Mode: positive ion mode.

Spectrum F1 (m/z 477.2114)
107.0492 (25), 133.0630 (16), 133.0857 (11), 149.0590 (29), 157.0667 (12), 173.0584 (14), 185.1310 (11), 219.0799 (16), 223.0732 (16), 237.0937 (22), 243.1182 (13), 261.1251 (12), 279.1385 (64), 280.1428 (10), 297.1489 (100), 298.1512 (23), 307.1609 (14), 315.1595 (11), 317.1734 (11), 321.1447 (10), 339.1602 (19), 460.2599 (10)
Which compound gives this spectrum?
Ion formula probably C25H33O9+. Observed at 3.5 min.
Peaks: 107.0492 C7H7O+; 133.0857 C6H13O3+; 149.0590 C9H9O2+; 173.0584 C11H9O2+; 185.1310 C14H17+; 219.0799 C16H11O+; 243.1182 C19H15+; 279.1385 C19H19O2+; 297.1489 C19H21O3+; 315.1595 C19H23O4+; 317.1734 C19H25O4+; 339.1602 C21H23O4+

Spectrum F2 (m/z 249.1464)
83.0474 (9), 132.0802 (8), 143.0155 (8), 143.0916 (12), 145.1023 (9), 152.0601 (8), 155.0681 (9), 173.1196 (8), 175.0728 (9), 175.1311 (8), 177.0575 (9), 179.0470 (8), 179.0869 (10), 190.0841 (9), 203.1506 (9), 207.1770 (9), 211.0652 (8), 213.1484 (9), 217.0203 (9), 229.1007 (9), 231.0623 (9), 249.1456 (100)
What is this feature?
Ion formula probably C13H22NaO3+. Another ion of the same compound would help confirm this. Observed at 3.6 min.

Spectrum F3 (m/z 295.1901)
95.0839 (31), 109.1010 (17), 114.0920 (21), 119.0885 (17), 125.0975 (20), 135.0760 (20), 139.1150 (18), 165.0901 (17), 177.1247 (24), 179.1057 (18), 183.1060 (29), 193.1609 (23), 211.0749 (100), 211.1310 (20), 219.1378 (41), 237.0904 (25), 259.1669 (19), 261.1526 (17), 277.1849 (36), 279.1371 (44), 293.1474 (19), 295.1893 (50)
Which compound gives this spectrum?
Ion formula probably C17H27O4+. This scan alone may not settle the call. Much of the strong signal is not assigned to this ion. Observed at 3.7 min.

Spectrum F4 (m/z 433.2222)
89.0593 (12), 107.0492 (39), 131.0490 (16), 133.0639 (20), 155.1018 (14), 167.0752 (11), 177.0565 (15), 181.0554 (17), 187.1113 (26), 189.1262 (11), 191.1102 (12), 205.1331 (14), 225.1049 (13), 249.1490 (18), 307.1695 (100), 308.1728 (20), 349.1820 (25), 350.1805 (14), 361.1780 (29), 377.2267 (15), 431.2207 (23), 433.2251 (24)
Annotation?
Ion formula probably C24H33O7+. Observed at 3.7 min.
Peaks: 107.0492 C7H7O+; 131.0490 C9H7O+; 133.0639 C9H9O+; 187.1113 C13H15O+; 189.1262 C13H17O+; 249.1490 C15H21O3+; 307.1695 C21H23O2+; 349.1820 C23H25O3+ (loss of CH8O4); 361.1780 C24H25O3+ (loss of H8O4)

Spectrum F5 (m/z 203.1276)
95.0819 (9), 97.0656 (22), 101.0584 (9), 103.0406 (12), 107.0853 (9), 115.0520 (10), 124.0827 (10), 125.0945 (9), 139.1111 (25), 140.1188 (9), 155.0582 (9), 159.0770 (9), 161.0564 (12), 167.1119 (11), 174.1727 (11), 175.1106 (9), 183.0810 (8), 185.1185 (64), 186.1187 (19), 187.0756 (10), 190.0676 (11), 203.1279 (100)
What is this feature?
Ion formula C10H19O4+; adduct and structure open. Observed at 3.8 min.

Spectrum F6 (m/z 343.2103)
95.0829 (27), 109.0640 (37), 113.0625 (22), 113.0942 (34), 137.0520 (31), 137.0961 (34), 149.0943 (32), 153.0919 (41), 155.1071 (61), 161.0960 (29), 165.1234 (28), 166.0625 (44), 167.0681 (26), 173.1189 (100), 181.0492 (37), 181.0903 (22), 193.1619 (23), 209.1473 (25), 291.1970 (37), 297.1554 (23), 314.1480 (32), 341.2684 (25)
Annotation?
Ion formula probably C18H31O6+. Observed at 3.9 min.

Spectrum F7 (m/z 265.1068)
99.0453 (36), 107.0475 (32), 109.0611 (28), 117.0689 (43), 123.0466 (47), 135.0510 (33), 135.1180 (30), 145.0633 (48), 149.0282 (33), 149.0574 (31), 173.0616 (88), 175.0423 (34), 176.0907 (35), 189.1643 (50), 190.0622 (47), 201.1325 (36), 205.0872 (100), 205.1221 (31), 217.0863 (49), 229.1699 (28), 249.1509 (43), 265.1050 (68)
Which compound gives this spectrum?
Ion formula probably C14H17O5+. Observed at 4.0 min.

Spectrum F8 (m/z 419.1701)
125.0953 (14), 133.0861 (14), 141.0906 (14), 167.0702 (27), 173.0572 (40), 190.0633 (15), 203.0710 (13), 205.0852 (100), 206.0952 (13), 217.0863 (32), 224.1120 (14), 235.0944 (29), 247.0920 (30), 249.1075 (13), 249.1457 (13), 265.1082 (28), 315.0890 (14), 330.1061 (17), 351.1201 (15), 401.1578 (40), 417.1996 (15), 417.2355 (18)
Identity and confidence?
[M+H]+ of C22H26O8; best candidate, uncertain: syringaresinol, COc1cc(C2OCC3C(c4cc(OC)c(O)c(OC)c4)OCC23)cc(OC)c1O. Observed at 4.0 min.

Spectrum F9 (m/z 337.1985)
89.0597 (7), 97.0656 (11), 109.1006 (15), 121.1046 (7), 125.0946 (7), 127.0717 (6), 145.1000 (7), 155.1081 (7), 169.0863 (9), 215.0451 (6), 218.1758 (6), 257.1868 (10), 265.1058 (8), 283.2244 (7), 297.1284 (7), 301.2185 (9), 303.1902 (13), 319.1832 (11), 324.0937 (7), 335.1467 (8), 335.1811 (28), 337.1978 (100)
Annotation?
Ion formula probably C17H30NaO5+. This spectrum alone may not be enough to confirm it. Observed at 4.0 min.

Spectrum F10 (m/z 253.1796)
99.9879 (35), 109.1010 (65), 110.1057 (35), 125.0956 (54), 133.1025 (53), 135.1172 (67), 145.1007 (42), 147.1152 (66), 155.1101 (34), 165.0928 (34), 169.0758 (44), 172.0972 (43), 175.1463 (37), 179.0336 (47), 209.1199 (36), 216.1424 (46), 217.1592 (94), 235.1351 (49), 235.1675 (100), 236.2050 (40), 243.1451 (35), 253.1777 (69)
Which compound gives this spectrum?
Ion formula C15H25O3+; adduct and structure open. Much of the strong signal is not assigned to this ion. Observed at 4.1 min.

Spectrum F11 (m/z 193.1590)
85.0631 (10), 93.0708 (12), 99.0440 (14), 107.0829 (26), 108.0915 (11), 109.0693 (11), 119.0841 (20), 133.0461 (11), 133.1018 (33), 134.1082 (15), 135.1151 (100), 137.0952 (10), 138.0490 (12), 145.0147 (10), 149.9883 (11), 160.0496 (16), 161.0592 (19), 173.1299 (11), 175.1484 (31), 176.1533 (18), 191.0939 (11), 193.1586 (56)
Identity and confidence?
Ion formula C13H21O+; adduct and structure open. Much of the strong signal is not assigned to this ion. Observed at 4.2 min.

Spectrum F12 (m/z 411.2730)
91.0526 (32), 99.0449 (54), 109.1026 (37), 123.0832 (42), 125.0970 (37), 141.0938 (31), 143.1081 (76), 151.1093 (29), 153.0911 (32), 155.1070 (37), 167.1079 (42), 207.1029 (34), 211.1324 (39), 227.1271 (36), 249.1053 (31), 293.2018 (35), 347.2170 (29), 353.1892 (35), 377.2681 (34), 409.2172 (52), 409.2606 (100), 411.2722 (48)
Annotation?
Ion formula probably C23H39O6+. Observed at 4.4 min.

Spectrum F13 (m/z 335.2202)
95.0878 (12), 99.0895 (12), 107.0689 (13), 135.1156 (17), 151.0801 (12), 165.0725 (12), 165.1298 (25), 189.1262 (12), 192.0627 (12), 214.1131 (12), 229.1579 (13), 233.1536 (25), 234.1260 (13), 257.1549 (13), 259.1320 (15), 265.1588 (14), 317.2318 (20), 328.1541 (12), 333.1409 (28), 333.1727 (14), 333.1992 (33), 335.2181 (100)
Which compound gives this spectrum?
Ion formula probably C18H32NaO4+. Another ion of the same compound would help confirm this. Observed at 4.4 min.

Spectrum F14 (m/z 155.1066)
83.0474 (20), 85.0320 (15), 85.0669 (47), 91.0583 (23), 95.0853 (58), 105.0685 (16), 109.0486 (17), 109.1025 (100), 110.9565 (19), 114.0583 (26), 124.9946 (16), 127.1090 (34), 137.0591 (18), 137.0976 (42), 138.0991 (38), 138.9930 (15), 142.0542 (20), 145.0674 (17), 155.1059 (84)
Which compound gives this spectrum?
Ion formula C9H15O2+; adduct and structure open. Observed at 4.5 min.

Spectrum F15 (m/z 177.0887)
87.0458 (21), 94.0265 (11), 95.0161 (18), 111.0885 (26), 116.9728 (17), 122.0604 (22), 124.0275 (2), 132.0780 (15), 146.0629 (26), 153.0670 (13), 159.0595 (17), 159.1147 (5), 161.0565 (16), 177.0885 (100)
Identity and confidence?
Ion formula C9H14NaO2+; adduct and structure open. Another ion of the same compound would help confirm this. Observed at 4.6 min.

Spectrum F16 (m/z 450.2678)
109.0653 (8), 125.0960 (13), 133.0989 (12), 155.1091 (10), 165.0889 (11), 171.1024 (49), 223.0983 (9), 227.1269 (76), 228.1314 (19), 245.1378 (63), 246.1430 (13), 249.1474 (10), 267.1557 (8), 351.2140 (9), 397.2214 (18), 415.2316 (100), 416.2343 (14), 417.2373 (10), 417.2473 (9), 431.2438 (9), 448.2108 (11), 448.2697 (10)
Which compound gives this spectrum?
Ion formula probably C21H40NO9+. Observed at 4.6 min.
Peaks: 109.0653 C7H9O+; 125.0960 C8H13O+; 171.1024 C9H15O3+; 227.1269 C12H19O4+; 245.1378 C12H21O5+; 351.2140 C20H31O5+ (loss of CH9NO4); 397.2214 C21H33O7+ (loss of 2 H2O + NH3); 415.2316 C21H35O8+ (loss of H2O + NH3)

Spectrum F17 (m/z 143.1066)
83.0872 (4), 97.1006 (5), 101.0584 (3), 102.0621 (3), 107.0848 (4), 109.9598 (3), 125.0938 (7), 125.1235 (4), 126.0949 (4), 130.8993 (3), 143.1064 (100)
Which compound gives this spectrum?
C8H15O2+; most likely C8H14O2 as [M+H]+. No structure assigned. Observed at 4.7 min.

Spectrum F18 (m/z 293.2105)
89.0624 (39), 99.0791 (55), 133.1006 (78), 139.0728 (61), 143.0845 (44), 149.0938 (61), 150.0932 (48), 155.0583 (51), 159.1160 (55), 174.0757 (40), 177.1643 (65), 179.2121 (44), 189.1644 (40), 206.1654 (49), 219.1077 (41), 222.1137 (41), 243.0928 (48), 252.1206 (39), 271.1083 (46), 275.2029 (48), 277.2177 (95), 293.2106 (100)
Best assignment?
Ion formula probably C18H29O3+. Much of the strong signal is not assigned to this ion. Observed at 5.2 min.

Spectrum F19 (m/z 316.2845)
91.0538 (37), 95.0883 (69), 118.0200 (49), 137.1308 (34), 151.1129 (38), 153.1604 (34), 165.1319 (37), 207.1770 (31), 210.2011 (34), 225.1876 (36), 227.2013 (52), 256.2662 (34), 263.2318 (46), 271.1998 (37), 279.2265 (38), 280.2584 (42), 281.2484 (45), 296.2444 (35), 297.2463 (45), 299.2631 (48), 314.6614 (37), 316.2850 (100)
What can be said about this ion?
Ion formula probably C18H38NO3+. Much of the strong signal is not assigned to this ion. Observed at 5.3 min.

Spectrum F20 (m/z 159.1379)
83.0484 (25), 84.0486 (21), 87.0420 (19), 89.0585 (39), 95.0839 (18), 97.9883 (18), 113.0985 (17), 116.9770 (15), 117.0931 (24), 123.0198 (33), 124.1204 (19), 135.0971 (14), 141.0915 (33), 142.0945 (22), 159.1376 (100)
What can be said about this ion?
Ion formula probably C9H19O2+. Observed at 5.4 min.

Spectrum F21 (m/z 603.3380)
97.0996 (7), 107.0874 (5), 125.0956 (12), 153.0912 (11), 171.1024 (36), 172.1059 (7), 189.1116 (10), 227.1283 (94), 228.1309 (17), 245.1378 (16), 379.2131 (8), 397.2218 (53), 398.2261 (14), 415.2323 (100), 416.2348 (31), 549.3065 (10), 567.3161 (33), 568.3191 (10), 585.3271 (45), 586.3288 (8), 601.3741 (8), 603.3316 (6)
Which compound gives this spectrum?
Ion formula probably C30H51O12+. Observed at 5.5 min.
Peaks: 125.0956 C8H13O+; 153.0912 C9H13O2+; 171.1024 C9H15O3+; 189.1116 C9H17O4+; 227.1283 C12H19O4+; 245.1378 C12H21O5+; 379.2131 C21H31O6+; 397.2218 C21H33O7+; 415.2323 C21H35O8+; 549.3065 C30H45O9+ (loss of 3 H2O); 567.3161 C30H47O10+ (loss of 2 H2O); 585.3271 C30H49O11+ (loss of H2O); 603.3316 C30H51O12+ (precursor)

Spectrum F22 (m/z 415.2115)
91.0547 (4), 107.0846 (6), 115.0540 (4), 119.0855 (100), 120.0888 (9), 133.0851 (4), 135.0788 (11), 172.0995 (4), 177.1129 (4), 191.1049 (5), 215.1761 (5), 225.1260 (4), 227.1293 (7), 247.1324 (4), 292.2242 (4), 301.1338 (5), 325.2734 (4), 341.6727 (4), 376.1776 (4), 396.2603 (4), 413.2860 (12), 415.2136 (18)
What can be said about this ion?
Ion formula probably C24H31O6+. Observed at 5.6 min.
Peaks: 107.0846 C8H11+; 115.0540 C9H7+; 119.0855 C9H11+; 227.1293 C12H19O4+; 415.2136 C24H31O6+ (precursor)

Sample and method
Source given for the study: environmental samples
Instrument: maXis
Material: house surface swab
Setting: houses along an urbanization gradient, Amazon
Dataset: Amazon urbanization - housing analysis
Keywords: urbanization, housing, Amazon, environment
Repository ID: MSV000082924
